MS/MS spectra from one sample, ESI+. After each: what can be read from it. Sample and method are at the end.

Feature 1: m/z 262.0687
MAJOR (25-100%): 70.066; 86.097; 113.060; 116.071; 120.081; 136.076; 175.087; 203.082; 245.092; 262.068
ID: Small ions: 136.076 C8H10NO+, 120.081 C8H10N+, 116.071 C5H10NO2+, 113.060 C6H9O2+. Commonly read as 136.076 (tyrosine immonium), 120.081 (phenylalanine immonium), though other structures fit. RT = 148 s

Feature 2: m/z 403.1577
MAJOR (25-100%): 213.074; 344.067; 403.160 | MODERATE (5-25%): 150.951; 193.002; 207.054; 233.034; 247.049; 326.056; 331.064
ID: No annotation. RT = 148 s

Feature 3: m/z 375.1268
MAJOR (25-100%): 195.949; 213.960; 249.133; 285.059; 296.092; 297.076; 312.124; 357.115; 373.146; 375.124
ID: No confident match or formula. RT = 148 s

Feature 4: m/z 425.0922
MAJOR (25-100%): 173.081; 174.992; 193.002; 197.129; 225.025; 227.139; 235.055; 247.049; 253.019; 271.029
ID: Unknown. RT = 148 s

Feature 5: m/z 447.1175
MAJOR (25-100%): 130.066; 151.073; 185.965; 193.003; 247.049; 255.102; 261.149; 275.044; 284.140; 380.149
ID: Small ions: 130.066 C9H8N+. Commonly read as 130.066 (indole methylene), though other structures fit. RT = 148 s

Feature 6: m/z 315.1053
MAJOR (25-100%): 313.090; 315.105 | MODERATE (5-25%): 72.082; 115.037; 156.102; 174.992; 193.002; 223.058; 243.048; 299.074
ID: No confident match or formula. RT = 149 s

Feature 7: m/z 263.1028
MAJOR (25-100%): 175.087 [C10H11N2O+ (loss of C3H4O3)]; 203.082 [C11H11N2O2+ (loss of C2H4O2)]; 204.965; 245.092 [C13H13N2O3+ (loss of H2O)] | MODERATE (5-25%): 70.066 [C4H8N+]; 91.055 [C7H7+]; 113.060 [C6H9O2+]; 116.071 [C5H10NO2+]; 120.081 [C8H10N+]; 246.095
ID: [M+H]+ of C13H14N2O4; a weak lead is O=C(O)CC1NC(=O)C(Cc2ccccc2)NC1=O or something close to it. (p = 0.51). RT = 149 s.
Structure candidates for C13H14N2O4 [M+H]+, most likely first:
- 0.42 O=C(O)CC1NC(=O)C(Cc2ccccc2)NC1=O
- 0.58 none of these

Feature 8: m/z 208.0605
MAJOR (25-100%): 162.055 [C9H8NO2+ (loss of CH2O2)]; 208.061 [C10H10NO4+ precursor] | MODERATE (5-25%): 86.097; 107.050 [C7H7O+]; 163.059 | MINOR (0-5%): 79.022; 120.081 [C8H10N+ (loss of C2O4)]; 121.085; 153.139; 181.134
ID: Best ion formula, uncertain: C10H10NO4+. The call may need more than this one scan. (p = 0.80). RT = 149 s.
Structure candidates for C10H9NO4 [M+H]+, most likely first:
- 0.09 O=C1NC(C(=O)O)Cc2ccc(O)cc21
- 0.03 JS-1, O=C(O)C1Cc2cc(O)c(O)cc2C=N1
- 0.88 none of these

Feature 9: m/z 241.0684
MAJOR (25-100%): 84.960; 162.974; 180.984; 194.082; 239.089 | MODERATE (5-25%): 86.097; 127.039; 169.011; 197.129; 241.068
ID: Small ions: 127.039 C6H7O3+. RT = 150 s

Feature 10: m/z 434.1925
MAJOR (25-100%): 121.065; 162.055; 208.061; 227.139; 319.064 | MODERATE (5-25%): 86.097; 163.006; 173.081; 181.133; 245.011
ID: Small ions: 121.065 C8H9O+, 86.097 C5H12N+. Commonly read as 86.097 (leucine or isoleucine immonium), though other structures fit. RT = 150 s

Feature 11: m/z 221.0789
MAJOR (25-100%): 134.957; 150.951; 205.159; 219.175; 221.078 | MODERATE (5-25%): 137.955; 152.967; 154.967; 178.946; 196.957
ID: Not annotated. RT = 150 s

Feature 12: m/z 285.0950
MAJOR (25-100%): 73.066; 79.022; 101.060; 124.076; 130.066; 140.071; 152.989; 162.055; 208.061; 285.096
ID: Small ions: 140.071 C7H10NO2+, 130.066 C9H8N+, 124.076 C7H10NO+, 101.060 C5H9O2+. Commonly read as 130.066 (indole methylene), though other structures fit. RT = 151 s

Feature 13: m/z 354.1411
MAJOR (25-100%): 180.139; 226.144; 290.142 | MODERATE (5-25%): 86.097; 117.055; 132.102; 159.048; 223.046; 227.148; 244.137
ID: Small ions: 132.102 C6H14NO2+, 117.055 C5H9O3+, 86.097 C5H12N+. Commonly read as 86.097 (leucine or isoleucine immonium), though other structures fit. RT = 151 s

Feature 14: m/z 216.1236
MAJOR (25-100%): 73.066 [C4H9O+]; 81.071 [C6H9+]; 87.045 [C4H7O2+]; 98.061; 99.045 [C5H7O2+]; 101.024 [C4H5O3+]; 101.060 [C5H9O2+]; 115.039 [C5H7O3+]; 127.076 [C7H11O2+ (loss of C3H7NO2)]; 144.066
ID: Best ion formula, uncertain: C10H18NO4+. The call may need more than this one scan. (p = 0.56). RT = 151 s

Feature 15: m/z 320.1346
MAJOR (25-100%): 113.060 [C6H9O2+]; 180.985; 202.108 [C9H16NO4+] | MODERATE (5-25%): 71.050 [C4H7O+]; 73.066 [C4H9O+]; 136.076 [C8H10NO+]; 159.007; 162.974; 203.111; 241.012
ID: Best ion formula, uncertain: C13H22NO8+. (p = 0.63). RT = 151 s

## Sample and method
Organism or sample type: Fusarium fujikuroi
Mass spectrometer: Q Exactive
Material: culture extract
Medium: low-nitrogen ICI medium (6 mM NH4NO3)
Treatment: conditioned medium of R. solanacearum GMI1000 (ralsolamycin producer)
Dataset: Fusarium
Repository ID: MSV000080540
